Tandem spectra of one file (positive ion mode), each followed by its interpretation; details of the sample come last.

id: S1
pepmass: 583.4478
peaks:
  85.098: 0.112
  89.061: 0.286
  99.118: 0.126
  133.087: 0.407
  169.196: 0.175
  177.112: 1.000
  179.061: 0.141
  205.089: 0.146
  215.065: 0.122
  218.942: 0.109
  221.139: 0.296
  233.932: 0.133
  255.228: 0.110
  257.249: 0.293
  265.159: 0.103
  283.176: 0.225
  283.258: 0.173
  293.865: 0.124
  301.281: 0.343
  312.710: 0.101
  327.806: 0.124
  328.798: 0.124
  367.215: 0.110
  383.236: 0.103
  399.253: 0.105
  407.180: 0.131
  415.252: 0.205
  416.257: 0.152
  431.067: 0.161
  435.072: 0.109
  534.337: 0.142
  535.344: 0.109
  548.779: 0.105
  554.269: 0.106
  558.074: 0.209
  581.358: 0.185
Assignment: Tentatively Polidocanol, CCCCCCCCCCCCOCCOCCOCCOCCOCCOCCOCCOCCOCCO or a related isomer (C30H62O10, [M+H]+). RT = 397 s

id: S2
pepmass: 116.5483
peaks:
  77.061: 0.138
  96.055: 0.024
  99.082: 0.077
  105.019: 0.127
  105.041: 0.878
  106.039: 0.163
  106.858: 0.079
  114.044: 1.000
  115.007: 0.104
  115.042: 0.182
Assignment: No formula scored well. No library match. RT = 50 s

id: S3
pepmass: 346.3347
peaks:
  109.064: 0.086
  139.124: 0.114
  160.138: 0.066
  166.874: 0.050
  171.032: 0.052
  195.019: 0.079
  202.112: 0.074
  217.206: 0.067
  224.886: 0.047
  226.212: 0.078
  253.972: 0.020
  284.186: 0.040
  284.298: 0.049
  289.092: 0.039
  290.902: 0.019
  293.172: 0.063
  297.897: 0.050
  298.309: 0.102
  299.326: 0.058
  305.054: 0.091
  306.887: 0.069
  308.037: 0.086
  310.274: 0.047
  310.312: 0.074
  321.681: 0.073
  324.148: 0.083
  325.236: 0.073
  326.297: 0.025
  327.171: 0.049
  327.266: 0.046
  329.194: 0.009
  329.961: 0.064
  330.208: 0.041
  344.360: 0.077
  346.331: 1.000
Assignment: Neutral losses: 2 H2O to 310.312. By mass alone: 139.124 C8H15N2+. No formula scored well. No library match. RT = 353 s

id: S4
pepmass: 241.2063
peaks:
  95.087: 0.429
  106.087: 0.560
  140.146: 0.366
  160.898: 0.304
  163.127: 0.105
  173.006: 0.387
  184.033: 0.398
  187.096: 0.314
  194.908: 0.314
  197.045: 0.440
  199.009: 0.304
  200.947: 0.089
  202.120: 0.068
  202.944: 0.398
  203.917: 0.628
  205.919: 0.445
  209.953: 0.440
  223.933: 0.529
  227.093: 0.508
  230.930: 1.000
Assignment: No formula scored well. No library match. RT = 212 s

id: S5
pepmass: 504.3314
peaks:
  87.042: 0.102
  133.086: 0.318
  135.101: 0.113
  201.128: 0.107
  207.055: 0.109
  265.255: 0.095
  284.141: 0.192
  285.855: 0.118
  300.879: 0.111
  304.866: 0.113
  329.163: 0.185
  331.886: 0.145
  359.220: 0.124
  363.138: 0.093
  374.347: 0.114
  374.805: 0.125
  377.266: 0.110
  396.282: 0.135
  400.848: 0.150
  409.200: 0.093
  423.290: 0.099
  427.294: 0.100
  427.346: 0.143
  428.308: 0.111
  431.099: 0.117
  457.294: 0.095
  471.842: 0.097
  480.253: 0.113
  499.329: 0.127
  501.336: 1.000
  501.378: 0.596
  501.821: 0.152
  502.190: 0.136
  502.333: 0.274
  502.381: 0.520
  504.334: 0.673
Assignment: By mass alone: 135.101 C6H15O3+, 87.042 C4H7O2+. No formula scored well. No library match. RT = 428 s

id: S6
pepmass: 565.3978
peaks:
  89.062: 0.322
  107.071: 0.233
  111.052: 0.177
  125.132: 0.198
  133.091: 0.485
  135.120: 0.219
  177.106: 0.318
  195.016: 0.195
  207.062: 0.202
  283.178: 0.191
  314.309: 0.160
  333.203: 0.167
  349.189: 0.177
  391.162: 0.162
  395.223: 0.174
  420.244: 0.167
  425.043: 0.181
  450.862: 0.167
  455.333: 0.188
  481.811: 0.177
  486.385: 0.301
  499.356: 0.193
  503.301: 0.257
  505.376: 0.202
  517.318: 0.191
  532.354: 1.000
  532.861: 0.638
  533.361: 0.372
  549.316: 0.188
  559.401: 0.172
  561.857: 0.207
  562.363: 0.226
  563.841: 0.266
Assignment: Neutral losses: C2H4O2 to 505.376. By mass alone: 125.132 C9H17+. No formula scored well. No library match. RT = 496 s

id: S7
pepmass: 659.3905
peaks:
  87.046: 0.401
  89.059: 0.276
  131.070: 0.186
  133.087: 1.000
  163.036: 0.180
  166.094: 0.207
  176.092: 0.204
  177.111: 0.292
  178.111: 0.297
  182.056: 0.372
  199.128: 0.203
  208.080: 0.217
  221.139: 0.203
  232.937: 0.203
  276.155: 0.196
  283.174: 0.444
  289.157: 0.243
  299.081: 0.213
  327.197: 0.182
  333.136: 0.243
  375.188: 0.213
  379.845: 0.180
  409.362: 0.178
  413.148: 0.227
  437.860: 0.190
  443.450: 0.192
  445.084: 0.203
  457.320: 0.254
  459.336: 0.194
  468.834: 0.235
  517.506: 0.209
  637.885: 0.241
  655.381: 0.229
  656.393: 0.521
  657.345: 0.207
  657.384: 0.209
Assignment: By mass alone: 89.059 C4H9O2+, 87.046 C4H7O2+. Possible markers: 89.059 (polyethylene glycol unit). No formula scored well. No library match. RT = 222 s

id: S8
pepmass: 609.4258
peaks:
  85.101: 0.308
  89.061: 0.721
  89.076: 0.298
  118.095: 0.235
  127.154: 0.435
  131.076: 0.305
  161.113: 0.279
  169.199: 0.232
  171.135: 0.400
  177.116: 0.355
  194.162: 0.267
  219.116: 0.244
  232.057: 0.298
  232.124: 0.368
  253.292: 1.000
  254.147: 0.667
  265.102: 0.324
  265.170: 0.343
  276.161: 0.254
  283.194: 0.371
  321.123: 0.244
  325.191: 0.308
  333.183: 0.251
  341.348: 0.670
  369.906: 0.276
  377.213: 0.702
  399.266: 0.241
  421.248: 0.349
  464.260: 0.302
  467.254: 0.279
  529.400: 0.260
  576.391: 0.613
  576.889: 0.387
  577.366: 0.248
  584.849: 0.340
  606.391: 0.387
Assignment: By mass alone: 89.061 C4H9O2+, 85.101 C6H13+. Possible markers: 89.061 (polyethylene glycol unit). No formula scored well. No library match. RT = 493 s

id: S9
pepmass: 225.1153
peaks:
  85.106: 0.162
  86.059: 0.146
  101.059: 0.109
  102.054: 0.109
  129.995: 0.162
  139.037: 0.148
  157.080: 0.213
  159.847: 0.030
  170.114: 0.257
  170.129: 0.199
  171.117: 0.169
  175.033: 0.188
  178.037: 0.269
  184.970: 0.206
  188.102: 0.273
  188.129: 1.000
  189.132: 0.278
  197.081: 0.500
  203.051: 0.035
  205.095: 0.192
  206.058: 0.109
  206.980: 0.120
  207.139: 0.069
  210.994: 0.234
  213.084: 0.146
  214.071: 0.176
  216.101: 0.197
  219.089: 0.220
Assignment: No formula scored well. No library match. RT = 56 s

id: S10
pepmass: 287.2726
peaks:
  88.041: 0.030
  91.054: 0.040  # C7H7+ (C9H28N2O2 lost)
  123.118: 0.031
  134.047: 0.028
  143.017: 0.024
  157.088: 0.035
  174.054: 0.023
  202.107: 0.029
  221.070: 0.020
  226.024: 0.019
  226.216: 0.861  # C14H28NO+ (C2H7NO lost)
  227.223: 0.147
  228.221: 0.018
  229.197: 0.039
  238.099: 0.026
  240.918: 0.025
  245.140: 0.026
  253.195: 0.034
  264.913: 0.030
  266.948: 0.028
  268.935: 0.023
  269.919: 0.028
  270.246: 0.204  # C16H32NO2+ (NH3 lost)
  271.172: 0.022
  280.224: 0.027
  285.283: 0.024
  287.270: 1.000  # C16H35N2O2+ precursor
Assignment: C16H35N2O2+; most likely C16H34N2O2 as [M+H]+. No structure assigned. A better scan would help confirm this. RT = 270 s.
Ranked candidates for C16H34N2O2 [M+H]+: N-[2-(2-hydroxyethylamino)ethyl]dodecanamide, CCCCCCCCCCCC(=O)NCCNCCO, p=0.32 | not listed, p=0.68

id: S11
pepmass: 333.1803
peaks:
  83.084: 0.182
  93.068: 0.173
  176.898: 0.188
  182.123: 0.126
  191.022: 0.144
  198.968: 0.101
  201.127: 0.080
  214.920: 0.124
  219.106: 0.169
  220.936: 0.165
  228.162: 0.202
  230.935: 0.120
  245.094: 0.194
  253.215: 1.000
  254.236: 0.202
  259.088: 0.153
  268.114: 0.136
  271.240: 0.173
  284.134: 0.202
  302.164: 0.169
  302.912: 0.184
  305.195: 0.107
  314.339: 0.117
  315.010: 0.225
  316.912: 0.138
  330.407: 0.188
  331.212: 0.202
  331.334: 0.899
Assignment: Neutral losses: HPO3 to 253.215. By mass alone: 83.084 C6H11+. No formula scored well. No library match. RT = 349 s

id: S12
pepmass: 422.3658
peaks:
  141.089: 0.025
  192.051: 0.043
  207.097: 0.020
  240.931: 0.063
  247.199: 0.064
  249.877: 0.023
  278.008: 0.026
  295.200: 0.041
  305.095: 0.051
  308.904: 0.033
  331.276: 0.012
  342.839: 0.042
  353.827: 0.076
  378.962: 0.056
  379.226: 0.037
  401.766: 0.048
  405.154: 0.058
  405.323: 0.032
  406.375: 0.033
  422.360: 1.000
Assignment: Ion formula probably C24H49NNaO3+. This ion alone may not settle the call. RT = 468 s

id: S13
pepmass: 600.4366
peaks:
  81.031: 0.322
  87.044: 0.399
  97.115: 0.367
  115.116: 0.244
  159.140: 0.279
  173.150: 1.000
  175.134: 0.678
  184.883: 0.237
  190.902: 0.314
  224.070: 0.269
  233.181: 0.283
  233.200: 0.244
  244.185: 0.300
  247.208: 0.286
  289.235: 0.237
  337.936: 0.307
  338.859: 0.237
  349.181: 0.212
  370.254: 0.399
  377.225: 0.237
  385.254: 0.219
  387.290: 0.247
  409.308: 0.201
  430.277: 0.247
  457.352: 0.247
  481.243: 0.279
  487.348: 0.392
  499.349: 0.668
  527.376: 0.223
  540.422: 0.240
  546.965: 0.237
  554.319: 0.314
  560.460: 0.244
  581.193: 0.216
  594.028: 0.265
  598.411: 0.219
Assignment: By mass alone: 159.140 C9H19O2+, 87.044 C4H7O2+. No formula scored well. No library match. RT = 522 s

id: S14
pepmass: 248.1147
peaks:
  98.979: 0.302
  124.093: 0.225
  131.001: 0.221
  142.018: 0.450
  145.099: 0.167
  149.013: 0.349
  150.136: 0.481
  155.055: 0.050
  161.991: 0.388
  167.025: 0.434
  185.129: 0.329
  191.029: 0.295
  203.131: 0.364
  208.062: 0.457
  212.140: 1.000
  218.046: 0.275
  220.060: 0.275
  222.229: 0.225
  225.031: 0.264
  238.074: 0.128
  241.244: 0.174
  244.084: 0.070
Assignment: Neutral losses: HCl to 212.140, H3PO4 to 150.136. No formula scored well. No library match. RT = 424 s

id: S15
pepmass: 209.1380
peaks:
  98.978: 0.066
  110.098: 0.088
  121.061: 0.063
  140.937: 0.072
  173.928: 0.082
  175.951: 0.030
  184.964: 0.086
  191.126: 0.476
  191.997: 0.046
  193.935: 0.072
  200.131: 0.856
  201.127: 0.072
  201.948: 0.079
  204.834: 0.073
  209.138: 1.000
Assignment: Neutral losses: H2O to 191.126. By mass alone: 110.098 C7H12N+. No formula scored well. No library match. RT = 278 s

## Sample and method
Organism: Homo sapiens
Acquired on: maXis
Sample: material: facial skin swab; clinical group: healthy; method: C18 reverse phase, ESI positive, maXis; extract: ethanol-water 1:1
Project: Shiseido skin samples
Keywords: skin, beauty products
Accession: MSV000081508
